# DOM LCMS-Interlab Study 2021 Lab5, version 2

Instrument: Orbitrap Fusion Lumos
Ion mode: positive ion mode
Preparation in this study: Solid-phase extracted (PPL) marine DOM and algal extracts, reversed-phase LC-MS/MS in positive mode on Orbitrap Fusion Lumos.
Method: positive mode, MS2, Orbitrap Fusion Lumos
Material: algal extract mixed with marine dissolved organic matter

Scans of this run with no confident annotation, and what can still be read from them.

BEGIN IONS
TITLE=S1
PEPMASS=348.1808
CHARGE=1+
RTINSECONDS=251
348.180 999 C19H26NO5+ precursor
304.190 392 C18H26NO3+
200.143 199 C14H18N+
187.135 139 C13H17N+•
330.135 120
330.169 99 C19H24NO4+
313.127 89
302.140 87
295.117 67
330.206 67
330.097 60
109.065 58 C7H9O+
302.103 57
288.124 56
169.086 52 C9H13O3+
320.149 48 C17H22NO5+
243.101 47 C15H15O3+
161.096 46 C11H13O+
228.065 46
201.090 46 C13H13O2+
146.096 45 C10H12N+
214.158 45 C15H20N+
END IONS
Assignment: Best ion formula, uncertain: C19H26NO5+.

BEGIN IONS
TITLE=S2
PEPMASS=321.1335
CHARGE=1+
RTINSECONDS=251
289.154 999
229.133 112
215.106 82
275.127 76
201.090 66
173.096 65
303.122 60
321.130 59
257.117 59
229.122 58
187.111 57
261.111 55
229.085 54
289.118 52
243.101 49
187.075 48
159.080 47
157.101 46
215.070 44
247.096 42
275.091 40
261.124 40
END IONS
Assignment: Best ion formula, uncertain: C17H21O6+. Much of the strong signal is not assigned to this ion.

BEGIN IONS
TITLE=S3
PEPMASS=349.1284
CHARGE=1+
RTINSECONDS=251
331.128 999
257.117 449 C16H17O3+
303.122 447 C17H19O5+
299.102 441
317.112 394
285.111 366 C17H17O4+
215.106 319 C14H15O2+
243.101 297 C15H15O3+
201.091 286 C13H13O2+
173.096 228 C12H13O+
229.085 222 C14H13O3+
281.092 219
211.111 203 C15H15O+
275.127 189 C16H19O4+
197.096 186 C14H13O+
239.106 185 C16H15O2+
289.106 184 C16H17O5+
187.111 183 C13H15O+
189.091 182 C12H13O2+
271.095 179 C16H15O4+
285.148 178
331.154 172
END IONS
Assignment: Likely formula C18H20O7 ([M+H]+, ion C18H21O7+).

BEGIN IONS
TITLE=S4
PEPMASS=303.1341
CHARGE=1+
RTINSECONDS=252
303.134 999 C16H19N2O4+ precursor
286.107 255 C16H16NO4+
257.117 210
230.117 167 C14H16NO2+
215.106 165 C14H15O2+
243.101 162 C15H15O3+
258.112 153 C15H16NO3+
187.111 149 C13H15O+
173.096 141 C12H13O+
201.091 140 C13H13O2+
229.122 126 C15H17O2+
157.101 120 C12H13+
197.096 116 C14H13O+
275.139 115 C15H19N2O3+
285.112 110
169.101 110 C13H13+
239.106 108
229.086 107 C14H13O3+
257.080 105 C15H13O4+
211.111 102 C15H15O+
143.085 101 C11H11+
86.096 97 C5H12N+
END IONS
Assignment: Best ion formula, uncertain: C16H19N2O4+. This scan alone may not settle the call.

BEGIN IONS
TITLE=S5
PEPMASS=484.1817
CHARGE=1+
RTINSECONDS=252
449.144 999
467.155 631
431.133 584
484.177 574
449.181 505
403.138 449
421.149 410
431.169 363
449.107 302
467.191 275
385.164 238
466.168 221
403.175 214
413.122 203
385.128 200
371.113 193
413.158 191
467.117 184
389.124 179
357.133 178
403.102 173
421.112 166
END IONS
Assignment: Mass differences fit NH3 to 467.155, H2O + NH3 to 449.144.

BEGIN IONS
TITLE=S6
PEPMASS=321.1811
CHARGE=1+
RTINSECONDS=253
289.154 999 C16H21N2O3+
321.180 393 C17H25N2O4+ precursor
229.133 117 C14H17N2O+
END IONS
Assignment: Best ion formula, uncertain: C17H25N2O4+. This scan alone may not settle the call.

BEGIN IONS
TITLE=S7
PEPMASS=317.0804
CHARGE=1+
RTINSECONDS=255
200.037 999 C8H10NO3S+
140.016 551 C6H6NOS+
257.059 467 C10H13N2O4S+
172.042 419 C7H10NO2S+
228.032 214 C9H10NO4S+
112.021 160 C5H6NS+
271.133 106
144.065 99 C6H10NO3+
285.054 83 C11H13N2O5S+
257.117 67
271.096 62
211.112 57
229.122 57
157.101 52 C12H13+
243.101 52
215.106 52
227.107 51
299.128 49
317.079 48 C12H17N2O6S+ precursor
201.091 47
225.127 46
243.138 45
END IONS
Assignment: Likely formula C12H16N2O6S ([M+H]+, ion C12H17N2O6S+).

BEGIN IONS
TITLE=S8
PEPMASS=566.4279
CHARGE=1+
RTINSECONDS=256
566.427 999 C30H56N5O5+ precursor
548.416 290 C30H54N5O4+
435.333 101 C24H43N4O3+
322.249 93 C18H32N3O2+
209.165 74 C12H21N2O+
114.091 64 C6H12NO+
228.159 45 C12H22NO3+
453.343 35 C24H45N4O4+
339.275 28 C18H35N4O2+
341.243 27 C18H33N2O4+
226.191 25 C12H24N3O+
96.081 15 C6H10N+
452.359 14 C24H46N5O3+
321.265 10
340.259 10
227.175 10
434.349 9
END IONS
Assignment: [M+H]+ of C30H55N5O5; best candidate, uncertain: O=C1CCCCCNC(=O)CCCCCNC(=O)CCCCCNC(=O)CCCCCNC(=O)CCCCCN1.
Chance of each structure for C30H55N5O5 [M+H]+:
  O=C1CCCCCNC(=O)CCCCCNC(=O)CCCCCNC(=O)CCCCCNC(=O)CCCCCN1: 58%
  none of these: 42%

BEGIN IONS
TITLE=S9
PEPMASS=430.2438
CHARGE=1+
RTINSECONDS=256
216.123 999 C10H18NO4+
430.243 450 C21H36NO8+ precursor
123.117 243 C9H15+
159.065 161 C7H11O4+
395.133 135
377.123 82
115.039 80 C5H7O3+
349.128 73
176.092 57 C7H14NO4+
81.070 57 C6H9+
367.138 54
242.138 51 C12H20NO4+
84.081 43 C5H10N+
413.143 43
102.091 42 C5H12NO+
331.117 40
377.159 36
335.112 36
303.122 31
99.044 30
395.168 30
END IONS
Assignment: [M+H]+ of C21H35NO8; a weak lead is COC(=O)CCC(=O)OCCN1C(C)(C)CC(OC(=O)CCC(=O)OC)CC1(C)C or something close to it. Likely class: Carboxylic acids and derivatives.
Chance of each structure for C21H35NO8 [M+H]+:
  COC(=O)CCC(=O)OCCN1C(C)(C)CC(OC(=O)CCC(=O)OC)CC1(C)C: 27%
  CC1(C)CC(OC(=O)CCCC(=O)O)CC(C)(C)N1CCOC(=O)CCCC(=O)O (in silico): 3%
  none of these: 70%

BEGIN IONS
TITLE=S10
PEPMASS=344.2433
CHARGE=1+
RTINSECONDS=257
242.175 999 C13H24NO3+
102.091 433
103.094 140
299.128 128
285.112 79
239.106 77
271.132 68
225.090 67
123.116 66 C9H15+
257.117 65
327.123 61
253.122 54
197.096 52
159.080 52 C11H11O+
281.117 51
185.096 48 C13H13O+
271.096 47
327.160 45
225.127 45
241.122 45
227.106 43
81.070 43 C6H9+
END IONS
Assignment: Best ion formula, uncertain: C18H34NO5+.

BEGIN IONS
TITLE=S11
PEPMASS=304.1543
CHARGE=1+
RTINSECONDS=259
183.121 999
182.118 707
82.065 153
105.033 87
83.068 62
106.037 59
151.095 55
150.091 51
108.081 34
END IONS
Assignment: [M+H]+ of C17H21NO4; best candidate, uncertain: Cocaine, COC(=O)C1C(OC(=O)c2ccccc2)CC2CCC1N2C. Much of the strong signal is not assigned to this ion.

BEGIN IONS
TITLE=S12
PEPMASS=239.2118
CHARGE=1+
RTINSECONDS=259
165.138 999 C10H17N2+
221.201 851 C14H25N2+
239.211 318 C14H27N2O+ precursor
179.070 149
193.086 116
105.070 105 C8H9+
179.106 87
151.075 84
211.111 82
93.070 78 C7H9+
133.064 75
221.117 75
165.091 73
123.080 72 C8H11O+
137.059 71
119.085 71 C9H11+
193.101 70
109.065 67 C7H9O+
147.080 64
161.096 62
161.059 62
135.080 59
END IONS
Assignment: Likely formula C14H26N2O ([M+H]+, ion C14H27N2O+).

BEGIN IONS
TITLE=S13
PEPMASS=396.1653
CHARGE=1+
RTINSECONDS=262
396.164 999 C19H26NO8+ precursor
379.139 500 C19H23O8+
361.128 497 C19H21O7+
378.156 420
315.123 291 C18H19O5+
333.133 289 C18H21O6+
361.164 215
343.118 199 C19H19O6+
336.145 162
378.120 160
364.139 150 C18H22NO7+
379.175 149
318.134 127
360.147 126
343.154 121
350.125 120
332.152 118
350.161 117
287.128 117 C17H19O4+
346.129 111
297.112 102 C18H17O4+
318.098 101
END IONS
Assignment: Composition C19H26NO8+; not identified further. This scan alone may not settle the call.

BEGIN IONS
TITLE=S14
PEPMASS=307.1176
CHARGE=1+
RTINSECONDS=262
164.070 999
307.116 811 C16H19O6+ precursor
261.112 701 C15H17O4+
201.091 682 C13H13O2+
247.096 595 C14H15O4+
173.096 582 C12H13O+
215.106 565 C14H15O2+
124.075 525
138.091 522
289.107 496 C16H17O5+
219.101 468 C13H15O3+
243.101 461 C15H15O3+
159.080 455 C11H11O+
229.086 431 C14H13O3+
187.075 425 C12H11O2+
156.065 417
187.112 414 C13H15O+
157.101 391 C12H13+
145.101 347 C11H13+
203.106 344 C13H15O2+
233.117 342 C14H17O3+
159.117 337 C12H15+
END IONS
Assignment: Likely formula C16H18O6 ([M+H]+, ion C16H19O6+).

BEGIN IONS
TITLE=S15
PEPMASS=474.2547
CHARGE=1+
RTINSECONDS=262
117.054 999 C5H9O3+
103.039 505 C4H7O3+
474.252 182 C19H40NO12+ precursor
161.081 126 C7H13O4+
439.123 81
103.075 78 C5H11O2+
457.228 76 C19H37O12+
439.159 75
421.149 72
147.065 65 C6H11O4+
393.154 50
393.118 48
133.086 48 C6H13O3+
235.117 48 C10H19O6+
87.044 46 C4H7O2+
89.059 44 C4H9O2+
421.113 44
375.144 41
191.091 38
249.133 37
379.138 35
411.128 33
END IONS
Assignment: [M+NH4]+ of C19H36O12; best candidate, uncertain: COC(=O)COCCOCCOCCOCCOCCOCCOCCOCC(=O)O. Likely class: Carboxylic acids and derivatives.
Chance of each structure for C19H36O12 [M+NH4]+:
  COC(=O)COCCOCCOCCOCCOCCOCCOCCOCC(=O)O: 69%
  none of these: 31%

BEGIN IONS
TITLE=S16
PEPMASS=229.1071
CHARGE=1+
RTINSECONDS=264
169.086 999 C9H13O3+
151.075 948 C9H11O2+
137.060 396 C8H9O2+
123.080 380 C8H11O+
183.117 270
105.070 230 C8H9+
179.070 223 C10H11O3+
155.085 207
169.101 207
109.065 202 C7H9O+
79.054 200 C6H7+
55.018 188 C3H3O+
201.091 154
107.049 145 C7H7O+
133.065 142 C9H9O+
197.081 137 C10H13O4+
173.096 129
157.101 125
170.109 122
183.080 121
201.127 115
81.070 114 C6H9+
END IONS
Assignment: Likely formula C11H16O5 ([M+H]+, ion C11H17O5+).

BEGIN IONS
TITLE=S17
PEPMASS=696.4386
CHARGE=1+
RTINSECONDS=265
89.059 999 C4H9O2+
133.086 919 C6H13O3+
679.410 417 C30H63O16+
177.112 362 C8H17O4+
696.437 284 C30H66NO16+ precursor
87.044 153 C4H7O2+
131.070 74 C6H11O3+
221.138 71 C10H21O5+
175.096 54 C8H15O4+
283.175 42 C12H27O7+
353.217 32
111.044 30
END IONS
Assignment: [M+NH4]+ of C30H62O16, probably HO-PEG15-OH, OCCOCCOCCOCCOCCOCCOCCOCCOCCOCCOCCOCCOCCOCCOCCO. Likely class: Organooxygen compounds.
Chance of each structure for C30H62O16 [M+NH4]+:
  HO-PEG15-OH, OCCOCCOCCOCCOCCOCCOCCOCCOCCOCCOCCOCCOCCOCCOCCO: 73%
  none of these: 27%

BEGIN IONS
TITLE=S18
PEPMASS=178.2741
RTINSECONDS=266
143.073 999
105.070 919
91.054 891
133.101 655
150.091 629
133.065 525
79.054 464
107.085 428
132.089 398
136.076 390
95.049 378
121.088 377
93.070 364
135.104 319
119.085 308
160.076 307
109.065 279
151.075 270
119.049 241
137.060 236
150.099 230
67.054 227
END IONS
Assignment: No confident match or formula.

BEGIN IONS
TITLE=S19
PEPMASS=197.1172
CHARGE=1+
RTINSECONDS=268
179.106 999 C11H15O2+
133.101 660 C10H13+
197.117 647 C11H17O3+ precursor
107.085 574 C8H11+
135.117 439 C10H15+
109.065 376 C7H9O+
161.096 365 C11H13O+
105.070 346 C8H9+
137.060 275 C8H9O2+
93.070 268 C7H9+
151.075 267 C9H11O2+
91.054 249 C7H7+
81.070 209 C6H9+
169.101 209
123.080 194 C8H11O+
95.049 194 C6H7O+
55.018 163 C3H3O+
119.085 161 C9H11+
95.085 161 C7H11+
137.096 157 C9H13O+
79.054 150 C6H7+
141.070 136
END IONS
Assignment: [M+H]+ of C11H16O3; probably Loliolide, CC1(C)CC(O)CC2(C)OC(=O)C=C12 or a near isomer. Likely class: Benzofurans.
Chance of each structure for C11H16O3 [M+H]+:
  Loliolide, CC1(C)CC(O)CC2(C)OC(=O)C=C12: 41%
  none of these: 59%

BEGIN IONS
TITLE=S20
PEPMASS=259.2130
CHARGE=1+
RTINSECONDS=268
168.138 999 C10H18NO+
114.066 858 C4H8N3O+
60.056 755
259.213 571 C12H27N4O2+ precursor
114.128 429 C7H16N+
210.160 426 C11H20N3O+
200.164 258 C11H22NO2+
84.044 214 C4H6NO+
213.091 202
185.096 196
213.127 189
97.101 182 C7H13+
157.101 178
199.111 177
199.075 172
55.018 159 C3H3O+
55.054 149 C4H7+
171.080 146
231.101 143
143.085 139
171.117 125
72.044 116 C3H6NO+
END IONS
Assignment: Likely formula C12H26N4O2 ([M+H]+, ion C12H27N4O2+). Likely class: Carboxylic acids and derivatives.

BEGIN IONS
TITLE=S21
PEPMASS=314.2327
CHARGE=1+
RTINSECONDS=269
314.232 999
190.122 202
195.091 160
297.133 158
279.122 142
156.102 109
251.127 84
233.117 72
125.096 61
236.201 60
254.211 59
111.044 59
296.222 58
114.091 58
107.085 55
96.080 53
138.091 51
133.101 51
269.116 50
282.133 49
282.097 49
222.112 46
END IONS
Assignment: Mass differences fit H2O to 296.222, C2H4O2 to 254.211. By mass alone: 156.102 C8H14NO2+, 138.091 C8H12NO+, 125.096 C8H13O+, 114.091 C6H12NO+, 111.044 C6H7O2+, 107.085 C8H11+, 96.080 C6H10N+.

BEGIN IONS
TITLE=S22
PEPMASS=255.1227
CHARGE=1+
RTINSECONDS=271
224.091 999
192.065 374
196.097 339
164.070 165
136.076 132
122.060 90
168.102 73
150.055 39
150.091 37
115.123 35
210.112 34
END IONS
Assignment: Probably not a sample metabolite as such: calcium adduct ion, CaC7H23N2O5+.
